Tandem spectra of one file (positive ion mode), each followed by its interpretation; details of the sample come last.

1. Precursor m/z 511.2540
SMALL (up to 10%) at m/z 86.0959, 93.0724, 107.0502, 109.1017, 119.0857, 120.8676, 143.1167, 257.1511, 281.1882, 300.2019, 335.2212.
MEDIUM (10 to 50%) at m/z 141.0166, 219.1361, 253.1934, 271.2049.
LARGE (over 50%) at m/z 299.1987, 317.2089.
Ion C26H39O10+, likely [M+H]+ of C26H38O10; structure open.
Peak formulas, by exact mass: 109.1017 = C8H13+; 119.0857 = C9H11+; 253.1934 = C19H25+; 271.2049 = C19H27O+; 281.1882 = C20H25O+; 299.1987 = C20H27O2+; 317.2089 = C20H29O3+; 335.2212 = C20H31O4+

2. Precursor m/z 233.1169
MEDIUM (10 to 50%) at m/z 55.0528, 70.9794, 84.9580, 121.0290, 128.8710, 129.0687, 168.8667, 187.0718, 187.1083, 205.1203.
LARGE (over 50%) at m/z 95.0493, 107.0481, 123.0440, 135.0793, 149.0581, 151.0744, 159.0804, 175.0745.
Tentative composition C14H17O3+. The call may need more than this one scan.
Peak formulas, by exact mass: 95.0493 = C6H7O+; 107.0481 = C7H7O+; 121.0290 = C7H5O2+; 123.0440 = C7H7O2+; 129.0687 = C10H9+; 135.0793 = C9H11O+ loss of C5H6O2; 151.0744 = C9H11O2+ loss of C5H6O; 159.0804 = C11H11O+ loss of C3H6O2; 175.0745 = C11H11O2+ loss of C3H6O

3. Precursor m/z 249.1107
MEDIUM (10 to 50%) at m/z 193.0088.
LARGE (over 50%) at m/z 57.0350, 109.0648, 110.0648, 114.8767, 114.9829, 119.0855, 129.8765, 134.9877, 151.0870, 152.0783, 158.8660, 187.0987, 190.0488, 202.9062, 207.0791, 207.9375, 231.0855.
Small ions: 119.0855 C9H11+, 109.0648 C7H9O+. Formula: undetermined. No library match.

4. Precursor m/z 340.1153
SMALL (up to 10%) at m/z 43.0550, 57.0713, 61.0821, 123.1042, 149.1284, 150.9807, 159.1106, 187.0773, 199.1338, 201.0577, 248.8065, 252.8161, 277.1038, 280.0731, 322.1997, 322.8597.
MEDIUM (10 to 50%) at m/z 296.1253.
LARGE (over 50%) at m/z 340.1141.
Precursor loses CO2 to 296.1253. Small ions: 149.1284 C6H17N2O2+. Formula: undetermined. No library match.

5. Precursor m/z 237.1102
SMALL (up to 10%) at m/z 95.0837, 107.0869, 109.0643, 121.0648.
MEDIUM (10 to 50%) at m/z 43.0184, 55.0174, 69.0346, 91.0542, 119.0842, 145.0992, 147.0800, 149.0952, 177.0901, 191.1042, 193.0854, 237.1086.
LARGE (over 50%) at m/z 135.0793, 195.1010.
Precursor loses CH2O2 to 191.1042. Small ions: 121.0648 C8H9O+, 91.0542 C7H7+, 55.0174 C3H3O+, 43.0184 C2H3O+. Commonly read as 91.0542 (benzyl or tropylium), though other structures fit. Formula: undetermined. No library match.

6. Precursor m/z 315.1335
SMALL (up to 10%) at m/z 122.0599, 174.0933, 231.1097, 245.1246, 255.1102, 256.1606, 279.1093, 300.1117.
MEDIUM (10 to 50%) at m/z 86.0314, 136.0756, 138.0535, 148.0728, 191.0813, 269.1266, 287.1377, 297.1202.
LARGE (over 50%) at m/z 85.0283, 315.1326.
Tentative composition C17H19N2O4+. The call may need more than this one scan.
Chance of each structure for C17H18N2O4 [M+H]+: C=CC1=C(C)C(=O)NC1=Cc1[nH]c(C=O)c(CCC(=O)O)c1C, p=0.11; not listed, p=0.89
Peak formulas, by exact mass: 85.0283 = C4H5O2+; 122.0599 = C7H8NO+; 136.0756 = C8H10NO+; 191.0813 = C10H11N2O2+; 269.1266 = C16H17N2O2+ loss of CH2O2; 287.1377 = C16H19N2O3+ loss of CO; 315.1326 = C17H19N2O4+ precursor

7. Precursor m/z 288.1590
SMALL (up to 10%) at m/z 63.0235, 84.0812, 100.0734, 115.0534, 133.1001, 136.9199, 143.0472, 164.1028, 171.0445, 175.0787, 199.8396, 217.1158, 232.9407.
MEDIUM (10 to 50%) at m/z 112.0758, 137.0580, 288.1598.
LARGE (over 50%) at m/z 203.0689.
Tentatively Feruperin, COc1cc(C=CC=CC(=O)N2CCCCC2)ccc1O (C17H21NO3, [M+H]+). Class: Phenols. A better scan would help confirm this.
Chance of each structure for C17H21NO3 [M+H]+: Feruperin, COc1cc(C=CC=CC(=O)N2CCCCC2)ccc1O, p=0.63; COc1ccc(C=CC=CC(=O)N2CCCCC2)cc1O (in silico), p=0.03; not listed, p=0.34
Peak formulas, by exact mass: 63.0235 = C5H3+; 84.0812 = C5H10N+; 112.0758 = C6H10NO+; 115.0534 = C9H7+; 133.1001 = C10H13+; 171.0445 = C11H7O2+; 203.0689 = C12H11O3+ loss of C5H11N; 288.1598 = C17H22NO3+ precursor

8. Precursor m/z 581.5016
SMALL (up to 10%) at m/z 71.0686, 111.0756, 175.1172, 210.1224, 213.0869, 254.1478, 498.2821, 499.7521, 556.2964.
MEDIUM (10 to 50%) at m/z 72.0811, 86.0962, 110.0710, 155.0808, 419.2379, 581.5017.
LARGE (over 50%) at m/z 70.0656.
Small ions: 110.0710 C5H8N3+, 86.0962 C5H12N+, 72.0811 C4H10N+, 70.0656 C4H8N+. Commonly read as 110.0710 (histidine immonium), 70.0656 (proline immonium), though other structures fit. Formula: undetermined. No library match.

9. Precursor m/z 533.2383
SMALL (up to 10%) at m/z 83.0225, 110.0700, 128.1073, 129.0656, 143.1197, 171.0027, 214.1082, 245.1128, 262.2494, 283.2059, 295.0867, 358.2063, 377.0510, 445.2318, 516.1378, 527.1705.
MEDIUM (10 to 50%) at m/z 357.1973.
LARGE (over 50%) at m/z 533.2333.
Tentative composition C26H38NaO10+. This ion alone may not settle the call.

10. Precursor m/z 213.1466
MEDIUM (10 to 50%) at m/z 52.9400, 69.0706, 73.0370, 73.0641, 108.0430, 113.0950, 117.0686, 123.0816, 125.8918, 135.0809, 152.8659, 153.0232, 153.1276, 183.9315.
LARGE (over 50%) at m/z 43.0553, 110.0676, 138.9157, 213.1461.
Formula: undetermined. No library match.

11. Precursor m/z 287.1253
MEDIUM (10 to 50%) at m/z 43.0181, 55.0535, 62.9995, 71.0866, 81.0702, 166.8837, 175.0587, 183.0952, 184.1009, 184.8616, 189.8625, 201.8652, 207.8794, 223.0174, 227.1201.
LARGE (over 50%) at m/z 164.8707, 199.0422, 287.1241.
Tentative composition C15H20NaO4+. Some main peaks are unassigned, so the spectrum may be mixed.

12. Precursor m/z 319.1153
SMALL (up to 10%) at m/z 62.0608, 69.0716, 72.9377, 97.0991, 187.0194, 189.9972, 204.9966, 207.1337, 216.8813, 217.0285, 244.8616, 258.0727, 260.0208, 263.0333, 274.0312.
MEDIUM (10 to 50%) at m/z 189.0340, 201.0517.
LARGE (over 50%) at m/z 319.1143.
Tentative composition C15H20NaO6+.

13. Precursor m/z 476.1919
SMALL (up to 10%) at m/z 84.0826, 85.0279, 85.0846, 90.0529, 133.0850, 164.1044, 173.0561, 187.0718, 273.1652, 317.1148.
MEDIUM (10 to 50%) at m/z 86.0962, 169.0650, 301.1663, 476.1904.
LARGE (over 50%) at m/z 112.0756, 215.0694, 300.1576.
Ion C24H30NO9+, likely [M+H]+ of C24H29NO9; structure open.
Peak formulas, by exact mass: 85.0279 = C4H5O2+; 86.0962 = C5H12N+; 112.0756 = C6H10NO+; 133.0850 = C6H13O3+; 169.0650 = C12H9O+; 215.0694 = C13H11O3+; 300.1576 = C18H22NO3+; 301.1663 = C18H23NO3+•; 476.1904 = C24H30NO9+ precursor

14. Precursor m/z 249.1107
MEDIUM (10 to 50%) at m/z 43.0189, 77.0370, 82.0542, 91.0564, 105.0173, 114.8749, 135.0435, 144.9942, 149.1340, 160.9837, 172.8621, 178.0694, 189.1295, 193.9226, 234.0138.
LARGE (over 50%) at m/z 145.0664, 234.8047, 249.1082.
Small ions: 105.0173 C3H5O4+. Formula: undetermined. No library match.

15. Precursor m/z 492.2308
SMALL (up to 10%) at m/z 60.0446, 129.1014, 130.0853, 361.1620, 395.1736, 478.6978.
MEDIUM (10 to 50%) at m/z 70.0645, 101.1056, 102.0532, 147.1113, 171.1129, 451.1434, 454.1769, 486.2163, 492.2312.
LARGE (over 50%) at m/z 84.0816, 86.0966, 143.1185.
Small ions: 86.0966 C5H12N+, 70.0645 C4H8N+, 60.0446 C2H6NO+. Commonly read as 86.0966 (leucine or isoleucine immonium), though other structures fit. Formula: undetermined. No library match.

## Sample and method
Species: Homo sapiens
Mass spectrometer: 6545 Q-TOF LC/MS
Dataset: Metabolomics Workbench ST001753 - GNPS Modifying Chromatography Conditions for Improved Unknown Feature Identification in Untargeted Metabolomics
Keywords: GNPS
